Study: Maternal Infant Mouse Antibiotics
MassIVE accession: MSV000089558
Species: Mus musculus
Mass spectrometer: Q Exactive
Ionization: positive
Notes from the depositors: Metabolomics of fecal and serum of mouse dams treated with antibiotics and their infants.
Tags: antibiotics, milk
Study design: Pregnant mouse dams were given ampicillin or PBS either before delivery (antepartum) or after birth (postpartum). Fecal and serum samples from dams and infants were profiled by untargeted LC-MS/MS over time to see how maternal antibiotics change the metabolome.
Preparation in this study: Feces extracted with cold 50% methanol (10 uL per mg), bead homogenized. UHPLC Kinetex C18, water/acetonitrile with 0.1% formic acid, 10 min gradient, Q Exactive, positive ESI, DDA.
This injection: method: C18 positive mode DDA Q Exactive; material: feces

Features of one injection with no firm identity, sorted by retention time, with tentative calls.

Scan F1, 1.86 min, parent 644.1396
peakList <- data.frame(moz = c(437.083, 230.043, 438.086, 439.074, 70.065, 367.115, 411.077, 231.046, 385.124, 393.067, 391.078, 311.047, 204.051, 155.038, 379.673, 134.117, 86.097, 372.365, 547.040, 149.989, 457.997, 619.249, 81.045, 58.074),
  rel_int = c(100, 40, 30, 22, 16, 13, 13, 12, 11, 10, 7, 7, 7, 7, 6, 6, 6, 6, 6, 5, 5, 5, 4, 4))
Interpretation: Fragments with one fitting formula: 86.097 C5H12N+, 70.065 C4H8N+. Often a marker: 70.065 (proline immonium); isomers are possible.

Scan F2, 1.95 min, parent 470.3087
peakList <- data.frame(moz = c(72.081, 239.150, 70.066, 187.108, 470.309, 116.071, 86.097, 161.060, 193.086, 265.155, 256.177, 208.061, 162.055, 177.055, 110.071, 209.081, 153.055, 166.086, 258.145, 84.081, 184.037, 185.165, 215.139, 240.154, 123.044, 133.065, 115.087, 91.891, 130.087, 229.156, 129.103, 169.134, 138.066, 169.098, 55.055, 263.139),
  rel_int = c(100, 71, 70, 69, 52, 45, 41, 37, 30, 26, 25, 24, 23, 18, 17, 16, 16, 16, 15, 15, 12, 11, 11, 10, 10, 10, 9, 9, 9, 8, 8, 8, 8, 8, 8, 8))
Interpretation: Fragments with one fitting formula: 169.134 C9H17N2O+, 169.098 C8H13N2O2+, 153.055 C8H9O3+, 138.066 C6H8N3O+, 130.087 C6H12NO2+, 129.103 C6H13N2O+, 123.044 C7H7O2+, 116.071 C5H10NO2+, 115.087 C5H11N2O+, 110.071 C5H8N3+, 86.097 C5H12N+, 84.081 C5H10N+, 72.081 C4H10N+, 70.066 C4H8N+. Often a marker: 110.071 (histidine immonium), 86.097 (leucine or isoleucine immonium), 70.066 (proline immonium); isomers are possible.

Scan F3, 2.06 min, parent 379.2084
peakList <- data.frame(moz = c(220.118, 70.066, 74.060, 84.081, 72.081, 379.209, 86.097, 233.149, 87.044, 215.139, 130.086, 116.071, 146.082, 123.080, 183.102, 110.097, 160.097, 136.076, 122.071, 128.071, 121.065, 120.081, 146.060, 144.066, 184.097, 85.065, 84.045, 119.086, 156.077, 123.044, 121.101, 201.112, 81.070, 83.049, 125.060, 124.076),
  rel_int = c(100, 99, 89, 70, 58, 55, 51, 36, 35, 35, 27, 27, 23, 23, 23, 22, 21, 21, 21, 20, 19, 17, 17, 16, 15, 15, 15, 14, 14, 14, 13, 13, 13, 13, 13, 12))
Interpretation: Mass differences fit C6H10O4 to 233.149. Fragments with one fitting formula: 160.097 C7H14NO3+, 156.077 C6H10N3O2+, 146.082 C6H12NO3+, 144.066 C6H10NO3+, 136.076 C8H10NO+, 130.086 C6H12NO2+, 128.071 C6H10NO2+, 125.060 C7H9O2+, 124.076 C7H10NO+, 123.080 C8H11O+, 123.044 C7H7O2+, 122.071 C6H8N3+, 121.065 C8H9O+, 120.081 C8H10N+, 119.086 C9H11+, 116.071 C5H10NO2+, 110.097 C7H12N+, 87.044 C4H7O2+, 86.097 C5H12N+, 85.065 C5H9O+, 84.081 C5H10N+, 84.045 C4H6NO+, 83.049 C5H7O+, 81.070 C6H9+, 74.060 C3H8NO+, 72.081 C4H10N+, 70.066 C4H8N+. Often a marker: 136.076 (tyrosine immonium), 120.081 (phenylalanine immonium), 86.097 (leucine or isoleucine immonium); isomers are possible. Candidate ion formulas, none certain: C16H31N2O8+ 0.24.

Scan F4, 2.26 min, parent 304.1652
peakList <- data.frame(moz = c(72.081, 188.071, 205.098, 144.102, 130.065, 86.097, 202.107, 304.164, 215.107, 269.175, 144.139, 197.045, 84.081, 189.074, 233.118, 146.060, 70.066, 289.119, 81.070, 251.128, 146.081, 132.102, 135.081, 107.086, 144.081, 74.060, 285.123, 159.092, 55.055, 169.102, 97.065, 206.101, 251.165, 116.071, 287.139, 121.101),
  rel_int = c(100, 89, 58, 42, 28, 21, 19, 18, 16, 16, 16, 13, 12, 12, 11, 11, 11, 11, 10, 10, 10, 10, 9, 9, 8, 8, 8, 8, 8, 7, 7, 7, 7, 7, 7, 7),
  annotation = c("C4H10N+", "C11H10NO2+ (loss of C5H12N2O)", "C11H13N2O2+ (loss of C5H9NO)", "C7H14NO2+ (loss of C9H8N2O)", "C9H8N+ (loss of C7H14N2O3)", "C5H12N+", NA, "C16H22N3O3+ (precursor)", "C14H15O2+ (loss of C2H7N3O)", NA, "C8H18NO+ (loss of C8H4N2O2)", NA, "C5H10N+", NA, "C14H17O3+ (loss of C2H5N3)", "C9H8NO+ (loss of C7H14N2O2)", "C4H8N+", NA, "C6H9+", NA, "C6H12NO3+ (loss of C10H10N2)", "C6H14NO2+ (loss of C10H8N2O)", "C9H11O+ (loss of C7H11N3O2)", "C8H11+ (loss of C8H11N3O3)", "C10H10N+ (loss of C6H12N2O3)", "C3H8NO+", NA, "C10H11N2+ (loss of C6H11NO3)", "C4H7+", "C13H13+ (loss of C3H9N3O3)", "C6H9O+", NA, NA, "C5H10NO2+ (loss of C11H12N2O)", "C16H19N2O3+ (loss of NH3)", NA))
Interpretation: [M+H]+ of C16H21N3O3; probably Val-trp, CC(C)C(N)C(=O)NC(Cc1c[nH]c2ccccc12)C(=O)O or a near isomer. Estimated probability 0.75.
Candidates for C16H21N3O3 [M+H]+, with the chance of each: Val-trp, CC(C)C(N)C(=O)NC(Cc1c[nH]c2ccccc12)C(=O)O, p=0.75; 2-(2-aminopentanoylamino)-3-(1H-indol-3-yl)propanoic acid, CCCC(N)C(=O)NC(Cc1c[nH]c2ccccc12)C(=O)O, p=0.04; something else, p=0.21

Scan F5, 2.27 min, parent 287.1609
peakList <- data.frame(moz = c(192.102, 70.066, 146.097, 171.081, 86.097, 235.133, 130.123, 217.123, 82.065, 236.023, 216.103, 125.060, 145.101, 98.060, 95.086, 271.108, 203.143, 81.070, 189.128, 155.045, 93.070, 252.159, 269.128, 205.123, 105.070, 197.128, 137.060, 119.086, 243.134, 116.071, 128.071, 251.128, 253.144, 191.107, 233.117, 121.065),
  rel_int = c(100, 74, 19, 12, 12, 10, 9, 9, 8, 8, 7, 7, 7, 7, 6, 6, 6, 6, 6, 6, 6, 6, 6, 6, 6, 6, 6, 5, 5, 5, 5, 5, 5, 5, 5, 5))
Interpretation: Fragments with one fitting formula: 155.045 C6H7N2O3+, 145.101 C11H13+, 137.060 C8H9O2+, 130.123 C7H16NO+, 128.071 C6H10NO2+, 125.060 C7H9O2+, 119.086 C9H11+, 116.071 C5H10NO2+, 105.070 C8H9+, 98.060 C5H8NO+, 95.086 C7H11+, 93.070 C7H9+, 86.097 C5H12N+, 82.065 C5H8N+, 81.070 C6H9+, 70.066 C4H8N+. Often a marker: 70.066 (proline immonium); isomers are possible. Candidate ion formulas, none certain: C13H23N2O5+ 0.14.

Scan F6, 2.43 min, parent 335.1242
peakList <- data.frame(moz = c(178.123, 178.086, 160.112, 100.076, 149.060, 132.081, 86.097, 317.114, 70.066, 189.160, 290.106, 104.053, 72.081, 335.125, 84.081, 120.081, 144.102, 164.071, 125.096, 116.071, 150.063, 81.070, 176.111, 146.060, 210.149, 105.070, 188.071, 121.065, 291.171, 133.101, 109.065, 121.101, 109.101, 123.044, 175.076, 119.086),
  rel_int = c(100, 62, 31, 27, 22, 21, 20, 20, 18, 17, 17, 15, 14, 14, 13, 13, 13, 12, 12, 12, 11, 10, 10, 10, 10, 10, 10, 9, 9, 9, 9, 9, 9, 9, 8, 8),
  annotation = c("C11H16NO+ (loss of C5H3NO5)", "C10H12NO2+ (loss of C6H7NO4)", "C11H14N+ (loss of C5H5NO6)", "C5H10NO+", "C9H9O2+ (loss of C7H10N2O4)", "C9H10N+", "C5H12N+", "C16H17N2O5+ (loss of H2O)", "C4H8N+", NA, NA, NA, "C4H10N+", "C16H19N2O6+ (precursor)", "C5H10N+", "C8H10N+", "C7H14NO2+ (loss of C9H5NO4)", "C9H10NO2+ (loss of C7H9NO4)", "C8H13O+", "C5H10NO2+", NA, "C6H9+", NA, "C9H8NO+ (loss of C7H11NO5)", NA, "C8H9+", "C11H10NO2+ (loss of C5H9NO4)", "C8H9O+", NA, NA, "C7H9O+", NA, "C8H13+", "C7H7O2+", "C11H11O2+ (loss of C5H8N2O4)", "C9H11+"))
Interpretation: Ion formula probably C16H19N2O6+. This spectrum alone may not be enough to confirm it. Estimated probability 0.63.

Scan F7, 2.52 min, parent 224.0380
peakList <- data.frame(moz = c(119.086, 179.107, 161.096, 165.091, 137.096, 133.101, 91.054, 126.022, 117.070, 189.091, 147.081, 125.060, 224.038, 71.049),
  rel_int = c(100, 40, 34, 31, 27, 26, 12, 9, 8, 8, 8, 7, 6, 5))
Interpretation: Fragments with one fitting formula: 125.060 C7H9O2+, 117.070 C9H9+, 91.054 C7H7+, 71.049 C4H7O+.

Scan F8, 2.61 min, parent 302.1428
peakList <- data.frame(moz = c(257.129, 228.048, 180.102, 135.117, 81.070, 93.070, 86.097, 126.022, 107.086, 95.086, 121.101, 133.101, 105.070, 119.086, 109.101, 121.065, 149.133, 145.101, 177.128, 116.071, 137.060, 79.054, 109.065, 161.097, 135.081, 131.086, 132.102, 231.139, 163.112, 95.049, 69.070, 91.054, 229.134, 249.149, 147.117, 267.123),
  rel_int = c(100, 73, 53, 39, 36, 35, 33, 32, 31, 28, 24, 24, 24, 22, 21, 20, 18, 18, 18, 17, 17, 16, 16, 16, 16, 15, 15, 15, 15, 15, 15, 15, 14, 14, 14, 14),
  annotation = c(NA, NA, "C10H14NO2+ (loss of C4H10O2S)", NA, "C6H9+", "C7H9+", "C5H12N+", "C2H8NO3S+ (loss of C12H16O)", "C8H11+ (loss of C6H13NO4S)", "C7H11+", NA, NA, "C8H9+ (loss of C6H15NO4S)", "C9H11+ (loss of C5H13NO4S)", "C8H13+ (loss of C6H11NO4S)", "C8H9O+ (loss of C6H15NO3S)", "C11H17+ (loss of C3H7NO4S)", "C11H13+ (loss of C3H11NO4S)", "C12H17O+ (loss of C2H7NO3S)", "C5H10NO2+ (loss of C9H14O2S)", "C8H9O2+ (loss of C6H15NO2S)", "C6H7+", "C7H9O+ (loss of C7H15NO3S)", "C11H13O+ (loss of C3H11NO3S)", "C9H11O+ (loss of C5H13NO3S)", "C10H11+ (loss of C4H13NO4S)", "C6H14NO2+ (loss of C8H10O2S)", NA, "C11H15O+ (loss of C3H9NO3S)", "C6H7O+", "C5H9+", "C7H7+", NA, NA, "C11H15+ (loss of C3H9NO4S)", NA))
Interpretation: Ion formula probably C14H24NO4S+. Another ion of the same compound would help confirm this. Estimated probability 0.90.

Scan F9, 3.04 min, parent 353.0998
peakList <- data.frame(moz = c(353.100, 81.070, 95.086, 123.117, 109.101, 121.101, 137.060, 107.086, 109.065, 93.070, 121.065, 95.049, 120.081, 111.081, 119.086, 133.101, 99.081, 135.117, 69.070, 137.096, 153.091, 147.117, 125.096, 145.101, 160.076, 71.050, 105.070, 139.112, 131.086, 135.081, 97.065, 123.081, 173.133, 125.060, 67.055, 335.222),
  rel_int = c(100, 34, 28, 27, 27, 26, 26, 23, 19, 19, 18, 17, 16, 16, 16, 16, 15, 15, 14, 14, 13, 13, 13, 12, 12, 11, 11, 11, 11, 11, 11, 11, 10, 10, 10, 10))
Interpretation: Fragments with one fitting formula: 153.091 C9H13O2+, 147.117 C11H15+, 145.101 C11H13+, 139.112 C9H15O+, 137.096 C9H13O+, 137.060 C8H9O2+, 135.081 C9H11O+, 131.086 C10H11+, 125.096 C8H13O+, 125.060 C7H9O2+, 123.117 C9H15+, 123.081 C8H11O+, 121.065 C8H9O+, 120.081 C8H10N+, 119.086 C9H11+, 111.081 C7H11O+, 109.101 C8H13+, 109.065 C7H9O+, 107.086 C8H11+, 105.070 C8H9+, 99.081 C6H11O+, 97.065 C6H9O+, 95.086 C7H11+, 95.049 C6H7O+, 93.070 C7H9+, 81.070 C6H9+, 71.050 C4H7O+, 69.070 C5H9+, 67.055 C5H7+. Often a marker: 120.081 (phenylalanine immonium); isomers are possible.

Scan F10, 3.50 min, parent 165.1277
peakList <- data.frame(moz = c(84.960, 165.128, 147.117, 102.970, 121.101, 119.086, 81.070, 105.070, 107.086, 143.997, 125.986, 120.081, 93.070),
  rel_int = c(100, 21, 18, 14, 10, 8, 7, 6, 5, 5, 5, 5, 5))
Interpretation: The ion is C11H17O+. Possibly formed in the source. Some main peaks are unassigned, so the spectrum may be mixed.

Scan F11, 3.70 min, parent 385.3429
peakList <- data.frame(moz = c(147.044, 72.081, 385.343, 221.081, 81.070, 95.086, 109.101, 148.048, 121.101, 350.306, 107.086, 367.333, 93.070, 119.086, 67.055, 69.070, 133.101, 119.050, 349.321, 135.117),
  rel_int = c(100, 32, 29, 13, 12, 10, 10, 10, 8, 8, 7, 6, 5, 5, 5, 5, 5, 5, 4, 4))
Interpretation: Ion formula probably C22H45N2O3+. Another ion of the same compound would help confirm this.

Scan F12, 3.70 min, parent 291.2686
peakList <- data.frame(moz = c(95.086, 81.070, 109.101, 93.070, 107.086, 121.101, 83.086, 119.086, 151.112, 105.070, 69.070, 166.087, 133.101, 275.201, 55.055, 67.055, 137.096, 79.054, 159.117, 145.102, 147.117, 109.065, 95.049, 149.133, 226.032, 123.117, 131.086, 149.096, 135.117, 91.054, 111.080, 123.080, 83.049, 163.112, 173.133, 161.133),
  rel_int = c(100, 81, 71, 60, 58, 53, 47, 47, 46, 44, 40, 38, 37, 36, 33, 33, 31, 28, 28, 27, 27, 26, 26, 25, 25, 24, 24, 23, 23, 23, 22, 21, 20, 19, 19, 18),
  annotation = c("C7H11+ (loss of C13H24O)", "C6H9+", "C8H13+ (loss of C12H22O)", "C7H9+ (loss of C13H26O)", "C8H11+ (loss of C12H24O)", NA, "C6H11+", "C9H11+ (loss of C11H24O)", "C10H15O+ (loss of C10H20)", "C8H9+ (loss of C12H26O)", "C5H9+", NA, NA, NA, "C4H7+", "C5H7+", "C9H13O+ (loss of C11H22)", "C6H7+", "C12H15+ (loss of C8H20O)", "C11H13+ (loss of C9H22O)", "C11H15+ (loss of C9H20O)", "C7H9O+ (loss of C13H26)", "C6H7O+ (loss of C14H28)", "C11H17+ (loss of C9H18O)", NA, "C9H15+ (loss of C11H20O)", "C10H11+ (loss of C10H24O)", "C10H13O+ (loss of C10H22)", NA, "C7H7+", "C7H11O+ (loss of C13H24)", "C8H11O+ (loss of C12H24)", "C5H7O+", "C11H15O+ (loss of C9H20)", NA, "C12H17+ (loss of C8H18O)"))
Interpretation: C20H35O+; most likely C20H34O as [M+H]+. No structure assigned. Estimated probability 0.86.
Candidates for C20H34O [M+H]+, with the chance of each: Geranyl-linalool, C=CC(C)(O)CCC=C(C)CCC=C(C)CCC=C(C)C, p=0.15; something else, p=0.85

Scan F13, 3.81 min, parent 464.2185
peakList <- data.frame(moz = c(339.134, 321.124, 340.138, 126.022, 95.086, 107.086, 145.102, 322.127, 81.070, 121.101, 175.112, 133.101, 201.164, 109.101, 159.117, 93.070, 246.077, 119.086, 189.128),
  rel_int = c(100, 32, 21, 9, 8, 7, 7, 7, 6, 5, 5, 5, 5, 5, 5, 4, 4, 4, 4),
  annotation = c("C19H19N2O4+ (loss of C7H11NO)", "C19H17N2O3+ (loss of C7H13NO2)", NA, NA, "C7H11+", "C8H11+", "C11H13+", NA, "C6H9+", NA, "C12H15O+", NA, "C15H21+", "C8H13+", "C12H15+", "C7H9+", "C13H12NO4+", "C9H11+", "C13H17O+"))
Interpretation: Ion formula probably C26H30N3O5+. Estimated probability 0.70.

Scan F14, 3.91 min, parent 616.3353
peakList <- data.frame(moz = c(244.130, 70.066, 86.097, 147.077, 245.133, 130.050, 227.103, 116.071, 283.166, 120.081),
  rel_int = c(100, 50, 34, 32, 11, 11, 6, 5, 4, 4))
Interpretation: Fragments with one fitting formula: 147.077 C5H11N2O3+, 130.050 C5H8NO3+, 116.071 C5H10NO2+, 86.097 C5H12N+, 70.066 C4H8N+. Often a marker: 86.097 (leucine or isoleucine immonium), 70.066 (proline immonium); isomers are possible.

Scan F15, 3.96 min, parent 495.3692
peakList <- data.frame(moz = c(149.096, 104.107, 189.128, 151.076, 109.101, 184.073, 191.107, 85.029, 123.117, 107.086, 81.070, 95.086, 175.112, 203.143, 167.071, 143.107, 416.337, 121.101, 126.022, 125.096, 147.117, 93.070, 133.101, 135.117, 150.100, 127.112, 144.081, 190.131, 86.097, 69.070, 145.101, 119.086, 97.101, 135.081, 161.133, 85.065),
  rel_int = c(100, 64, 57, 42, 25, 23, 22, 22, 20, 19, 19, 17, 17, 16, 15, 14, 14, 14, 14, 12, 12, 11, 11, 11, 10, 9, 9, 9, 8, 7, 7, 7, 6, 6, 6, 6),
  annotation = c("C10H13O+", NA, "C13H17O+", "C9H11O2+", "C8H13+", "C9H12O4+•", "C12H15O2+", "C4H5O2+", "C9H15+", "C8H11+", "C6H9+", "C7H11+", "C12H15O+", "C14H19O+", "C9H11O3+", "C8H15O2+", NA, NA, NA, "C8H13O+", "C11H15+", "C7H9+", NA, NA, NA, "C8H15O+", NA, NA, NA, "C5H9+", "C11H13+", "C9H11+", "C7H13+", "C9H11O+", "C12H17+", "C5H9O+"))
Interpretation: Ion formula probably C29H51O6+. Another ion of the same compound would help confirm this. Estimated probability 0.60.
